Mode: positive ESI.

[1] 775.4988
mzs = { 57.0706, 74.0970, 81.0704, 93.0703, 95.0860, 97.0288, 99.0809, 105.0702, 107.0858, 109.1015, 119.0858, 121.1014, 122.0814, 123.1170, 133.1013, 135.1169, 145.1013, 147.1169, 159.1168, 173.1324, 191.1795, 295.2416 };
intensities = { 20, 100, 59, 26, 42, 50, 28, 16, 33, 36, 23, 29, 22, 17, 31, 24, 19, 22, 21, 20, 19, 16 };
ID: Ion formula probably C44H71O11+. This ion alone may not settle the call. Retention 560 s.
Annotated peaks: 57.0706 C4H9+; 81.0704 C6H9+; 93.0703 C7H9+; 95.0860 C7H11+; 97.0288 C5H5O2+; 99.0809 C6H11O+; 105.0702 C8H9+; 107.0858 C8H11+; 109.1015 C8H13+; 119.0858 C9H11+; 191.1795 C14H23+; 295.2416 C22H31+

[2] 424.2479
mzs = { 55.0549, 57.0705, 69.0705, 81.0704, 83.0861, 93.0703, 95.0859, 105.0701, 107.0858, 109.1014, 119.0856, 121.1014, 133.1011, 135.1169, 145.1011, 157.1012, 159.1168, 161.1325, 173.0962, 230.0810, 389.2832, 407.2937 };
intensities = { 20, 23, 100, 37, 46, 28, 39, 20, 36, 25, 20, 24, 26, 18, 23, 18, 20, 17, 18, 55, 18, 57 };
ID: Ion formula probably C26H34NO4+. This ion alone may not settle the call. Retention 560 s.
Annotated peaks: 55.0549 C4H7+; 57.0705 C4H9+; 69.0705 C5H9+; 81.0704 C6H9+; 83.0861 C6H11+; 93.0703 C7H9+; 95.0859 C7H11+; 105.0701 C8H9+; 107.0858 C8H11+; 109.1014 C8H13+; 119.0856 C9H11+; 161.1325 C12H17+; 173.0962 C12H13O+; 230.0810 C13H12NO3+

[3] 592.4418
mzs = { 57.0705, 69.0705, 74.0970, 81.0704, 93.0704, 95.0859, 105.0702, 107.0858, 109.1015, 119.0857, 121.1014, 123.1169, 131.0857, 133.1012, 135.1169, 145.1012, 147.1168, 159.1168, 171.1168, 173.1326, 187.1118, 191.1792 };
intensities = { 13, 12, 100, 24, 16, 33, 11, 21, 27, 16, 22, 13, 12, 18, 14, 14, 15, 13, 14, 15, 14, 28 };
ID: By mass alone: 119.0857 C9H11+, 109.1015 C8H13+, 107.0858 C8H11+, 105.0702 C8H9+, 95.0859 C7H11+, 93.0704 C7H9+, 81.0704 C6H9+. Retention 563 s.

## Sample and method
Source given for the study: environmental samples
Acquired on: Q Exactive HF
Study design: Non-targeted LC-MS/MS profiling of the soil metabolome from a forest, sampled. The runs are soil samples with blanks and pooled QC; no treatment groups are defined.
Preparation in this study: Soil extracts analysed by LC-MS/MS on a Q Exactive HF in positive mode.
Material: forest soil
Method: positive mode LC-MS/MS, Q Exactive HF
Setting: forest
Project: Tuebingen Forest Soil Meta-Metabolome
